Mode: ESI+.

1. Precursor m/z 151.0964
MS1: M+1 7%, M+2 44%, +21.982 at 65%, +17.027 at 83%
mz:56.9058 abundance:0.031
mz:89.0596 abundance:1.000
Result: [M+H]+ of C6H14O4, probably Triethylene glycol, OCCOCCOCCO. Likely class: Organooxygen compounds. Another ion of the same compound would help confirm this. It comes off at 4.4 min. Collision energy 40.
Fragment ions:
89.0596 C4H9O2+

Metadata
Sample origin: Homo sapiens
Acquired on: Thermo Q Exactive Plus Orbitrap
Preparation in this study: CD163 magnetic bead isolation of myeloid cells, dried, reconstituted in 50% acetonitrile; HILIC XBridge Amide column, Q Exactive Plus, positive/negative polarity switching, m/z 70-850.
Sample metadata: material: peripheral blood myeloid cells; clinical group: glioblastoma; treatment: PBMC; chromatography: HILIC; Water''s Xbridge amide (100 x 3mm, 3.5 um)
Study: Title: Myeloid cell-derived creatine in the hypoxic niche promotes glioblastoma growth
